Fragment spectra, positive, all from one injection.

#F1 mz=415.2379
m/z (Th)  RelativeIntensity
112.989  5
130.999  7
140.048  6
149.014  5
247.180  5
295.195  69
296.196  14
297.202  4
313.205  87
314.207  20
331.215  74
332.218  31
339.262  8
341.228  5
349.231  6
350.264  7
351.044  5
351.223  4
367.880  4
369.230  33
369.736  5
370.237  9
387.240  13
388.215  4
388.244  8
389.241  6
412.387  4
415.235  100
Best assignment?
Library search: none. Candidate ion formulas, none certain: C19H35N4O4S+ (score 0.17, explains 84%). Retention 9.0 min.

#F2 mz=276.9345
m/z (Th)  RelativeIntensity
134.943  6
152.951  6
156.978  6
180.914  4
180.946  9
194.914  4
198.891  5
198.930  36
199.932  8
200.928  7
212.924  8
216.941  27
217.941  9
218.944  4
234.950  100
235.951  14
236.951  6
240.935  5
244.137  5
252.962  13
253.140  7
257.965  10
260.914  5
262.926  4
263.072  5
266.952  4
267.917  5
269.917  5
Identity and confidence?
Likely inorganic or metal-containing ion. (p = 0.80). Retention 6.8 min.

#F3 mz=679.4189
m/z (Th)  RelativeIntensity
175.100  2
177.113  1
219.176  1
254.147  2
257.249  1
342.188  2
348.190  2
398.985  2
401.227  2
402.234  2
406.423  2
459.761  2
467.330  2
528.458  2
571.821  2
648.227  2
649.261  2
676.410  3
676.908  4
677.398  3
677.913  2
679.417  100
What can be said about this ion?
Composition C39H60NaO8+; not identified further. This ion alone may not settle the call. Retention 9.4 min.

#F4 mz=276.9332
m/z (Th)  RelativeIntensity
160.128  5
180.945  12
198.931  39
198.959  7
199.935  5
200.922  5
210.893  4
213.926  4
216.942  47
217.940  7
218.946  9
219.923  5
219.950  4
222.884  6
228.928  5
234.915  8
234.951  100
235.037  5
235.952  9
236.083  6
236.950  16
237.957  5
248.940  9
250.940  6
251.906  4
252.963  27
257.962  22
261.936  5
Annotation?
Likely inorganic or metal-containing ion. (p = 0.80). Retention 6.2 min.

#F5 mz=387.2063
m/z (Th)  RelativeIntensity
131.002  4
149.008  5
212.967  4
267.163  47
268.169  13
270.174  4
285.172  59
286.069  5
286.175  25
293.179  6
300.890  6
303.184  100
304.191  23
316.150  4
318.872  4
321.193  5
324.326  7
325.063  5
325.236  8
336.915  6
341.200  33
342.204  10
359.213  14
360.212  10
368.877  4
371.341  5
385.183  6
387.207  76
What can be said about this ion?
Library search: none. Candidate ion formulas, none certain: C17H31N4O4S+ (score 0.16, explains 74%). Losses from the precursor: CO to 359.213, CH2O2 to 341.200. Retention 8.1 min.

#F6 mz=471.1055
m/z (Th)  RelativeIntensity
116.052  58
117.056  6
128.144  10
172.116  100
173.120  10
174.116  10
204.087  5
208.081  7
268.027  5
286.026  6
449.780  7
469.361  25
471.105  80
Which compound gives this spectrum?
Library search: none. Candidate ion formulas, none certain: C19H23N2O10S+ (score 0.14, explains 84%). Retention 12.1 min.

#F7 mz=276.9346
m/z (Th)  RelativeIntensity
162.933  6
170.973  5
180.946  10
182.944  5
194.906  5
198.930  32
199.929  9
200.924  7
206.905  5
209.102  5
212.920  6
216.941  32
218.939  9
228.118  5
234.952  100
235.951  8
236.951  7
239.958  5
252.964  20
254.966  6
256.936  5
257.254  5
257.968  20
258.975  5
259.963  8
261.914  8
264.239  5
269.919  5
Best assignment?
Likely inorganic or metal-containing ion. (p = 0.80). Retention 6.3 min.

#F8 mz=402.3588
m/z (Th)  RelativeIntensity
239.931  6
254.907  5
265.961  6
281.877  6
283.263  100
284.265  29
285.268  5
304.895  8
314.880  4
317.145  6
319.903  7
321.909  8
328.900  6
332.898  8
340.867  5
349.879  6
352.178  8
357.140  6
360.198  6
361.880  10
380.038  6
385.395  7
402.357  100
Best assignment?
Tentatively 2-hexadecanoyloxyethyl-bis(2-hydroxyethyl)-methylazanium, CCCCCCCCCCCCCCCC(=O)OCC[N+](C)(CCO)CCO or a related isomer (C23H48NO4, [M]+). This scan alone may not settle the call. (p = 0.64). Retention 7.4 min.
Peaks: 283.263 C18H35O2+; 402.357 precursor
Candidates, with the chance of each: 2-hexadecanoyloxyethyl-bis(2-hydroxyethyl)-methylazanium, CCCCCCCCCCCCCCCC(=O)OCC[N+](C)(CCO)CCO as [M]+ 64%; 2-[2-[2-(methylamino)ethoxy]ethoxy]ethyl hexadecanoate, CCCCCCCCCCCCCCCC(=O)OCCOCCOCCNC as [M+H]+ 3%; other 33%

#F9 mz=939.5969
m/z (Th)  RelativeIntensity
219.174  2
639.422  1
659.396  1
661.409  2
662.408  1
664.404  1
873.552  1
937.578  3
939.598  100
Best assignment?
Best ion formula, uncertain: C56H84NaO10+. This scan alone may not settle the call. (p = 0.87). Retention 11.5 min.

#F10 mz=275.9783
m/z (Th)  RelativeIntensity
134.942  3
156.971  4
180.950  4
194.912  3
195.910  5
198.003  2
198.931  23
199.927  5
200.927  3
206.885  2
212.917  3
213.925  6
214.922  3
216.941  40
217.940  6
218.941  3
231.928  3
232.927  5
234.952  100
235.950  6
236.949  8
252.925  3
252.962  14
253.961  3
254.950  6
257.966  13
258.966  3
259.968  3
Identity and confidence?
Likely inorganic or metal-containing ion. (p = 0.80). Retention 12.9 min.

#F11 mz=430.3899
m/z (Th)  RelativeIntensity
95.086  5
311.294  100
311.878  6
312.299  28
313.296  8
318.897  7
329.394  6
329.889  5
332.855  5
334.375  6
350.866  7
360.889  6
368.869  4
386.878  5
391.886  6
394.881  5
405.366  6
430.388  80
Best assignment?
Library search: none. Candidate ion formulas, none certain: C25H52NO4+ (score 0.11, explains 30%). Retention 8.5 min.

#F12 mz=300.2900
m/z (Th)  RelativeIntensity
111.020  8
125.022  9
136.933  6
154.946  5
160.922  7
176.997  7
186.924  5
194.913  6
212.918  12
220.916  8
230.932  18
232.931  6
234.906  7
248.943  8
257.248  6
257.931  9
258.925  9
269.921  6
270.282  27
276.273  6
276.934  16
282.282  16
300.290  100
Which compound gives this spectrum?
Best ion formula, uncertain: C18H38NO2+. Retention 6.8 min.

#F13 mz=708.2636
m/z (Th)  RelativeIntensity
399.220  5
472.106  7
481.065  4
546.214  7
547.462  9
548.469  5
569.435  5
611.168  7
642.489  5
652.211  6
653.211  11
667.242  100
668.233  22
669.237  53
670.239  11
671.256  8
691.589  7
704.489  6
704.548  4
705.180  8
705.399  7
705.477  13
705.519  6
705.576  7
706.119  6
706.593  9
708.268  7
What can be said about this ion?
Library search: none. Candidate ion formulas, none certain: C37H42NO13+ (score 0.09, explains 55%). Retention 12.3 min.

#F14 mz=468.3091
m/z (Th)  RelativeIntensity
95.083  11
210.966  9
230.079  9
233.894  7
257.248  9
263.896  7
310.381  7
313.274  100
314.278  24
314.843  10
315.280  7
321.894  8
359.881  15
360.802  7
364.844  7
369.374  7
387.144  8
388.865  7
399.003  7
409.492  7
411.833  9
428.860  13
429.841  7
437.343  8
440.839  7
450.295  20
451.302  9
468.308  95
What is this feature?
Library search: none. Candidate ion formulas, none certain: C22H47NO7P+ (score 0.50, explains 38%); C24H42N3O6+ (score 0.28, explains 41%). If C22H47NO7P+: assigned ions: 450.295 C22H45NO6P+, 313.274 C19H37O3+, 257.248 C16H33O2+, 230.079 C6H17NO6P+. Retention 6.7 min.

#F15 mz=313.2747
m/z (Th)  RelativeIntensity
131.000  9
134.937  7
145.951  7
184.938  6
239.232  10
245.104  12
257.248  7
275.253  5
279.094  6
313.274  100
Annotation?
Best ion formula, uncertain: C19H37O3+. This scan alone may not settle the call. Retention 9.0 min.

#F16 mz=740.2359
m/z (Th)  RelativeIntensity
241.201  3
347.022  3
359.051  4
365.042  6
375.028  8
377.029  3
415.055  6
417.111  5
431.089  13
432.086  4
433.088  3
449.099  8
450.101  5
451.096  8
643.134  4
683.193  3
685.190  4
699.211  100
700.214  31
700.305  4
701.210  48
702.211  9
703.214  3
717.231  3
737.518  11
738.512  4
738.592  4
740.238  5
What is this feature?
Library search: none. Candidate ion formulas, none certain: C40H38NO13+ (score 0.13, explains 81%); C33H42NO18+ (score 0.11, explains 85%). Retention 11.7 min.

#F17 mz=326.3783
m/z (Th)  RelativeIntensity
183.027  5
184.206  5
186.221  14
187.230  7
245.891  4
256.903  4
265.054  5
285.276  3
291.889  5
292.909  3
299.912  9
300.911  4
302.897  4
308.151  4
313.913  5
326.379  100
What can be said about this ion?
Tentatively Didecyl-dimethylammonium, CCCCCCCCCC[N+](C)(C)CCCCCCCCCC or a related isomer (C22H48N, [M]+). Retention 8.4 min.

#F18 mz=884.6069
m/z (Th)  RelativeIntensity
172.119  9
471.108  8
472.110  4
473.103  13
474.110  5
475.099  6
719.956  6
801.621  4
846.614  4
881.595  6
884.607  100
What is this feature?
Best ion formula, uncertain: C46H87NNaO13+. This scan alone may not settle the call. Retention 11.5 min.

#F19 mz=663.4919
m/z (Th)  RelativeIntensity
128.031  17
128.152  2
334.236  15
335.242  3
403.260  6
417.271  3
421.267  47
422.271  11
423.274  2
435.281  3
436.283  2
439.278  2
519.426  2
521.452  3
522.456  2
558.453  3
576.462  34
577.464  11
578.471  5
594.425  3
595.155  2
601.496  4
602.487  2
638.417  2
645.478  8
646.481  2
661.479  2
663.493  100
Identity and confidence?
Tentatively Topostin D (D640), CCCCCCCCCCCCCC(CC(=O)NCC(=O)NC(CO)C(=O)O)OC(=O)CCCCCCCCCCCC(C)C or a related isomer (C36H68N2O7, [M+Na]+). Likely class: Carboxylic acids and derivatives. (p = 0.52). Retention 12.4 min.
Peaks: 128.031 C3H7NNaO3+; 403.260 C21H36N2NaO4+; 417.271 C22H38N2NaO4+; 421.267 C21H38N2NaO5+; 435.281 C22H40N2NaO5+; 578.471 C33H65NNaO5+ (loss of C3H3NO2); 601.496 C35H66N2NaO4+ (loss of CH2O3); 645.478 C36H66N2NaO6+ (loss of H2O); 663.493 precursor
Candidates for C36H68N2O7 [M+Na]+, with the chance of each: CC(C)CCCCCCCCCCCC(=O)OC(CCCCCCCCCCC(C)C)CC(=O)NCC(=O)NC(CO)C(=O)O 30%; Topostin D (D640), CCCCCCCCCCCCCC(CC(=O)NCC(=O)NC(CO)C(=O)O)OC(=O)CCCCCCCCCCCC(C)C 11%; NAGlySer 15:0/16:0, CCCCCCCCCCCCCCC(=O)OC(CCCCCCCC)CCCCCCC(=O)NCC(=O)NC(CO)C(=O)O 4%; CC(C)CCCCCCCCCCCC(CC(=O)NCC(=O)NC(CO)C(=O)O)OC(=O)CCCCCCCCCCC(C)C (in silico) 3%; other 52%

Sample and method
Instrument: maXis
Sample metadata: time: baseline (visit 1); method: C18 reversed-phase UPLC, maXis Q-TOF, positive ESI; clinical group: chronic periodontitis
Title: Periodontitis
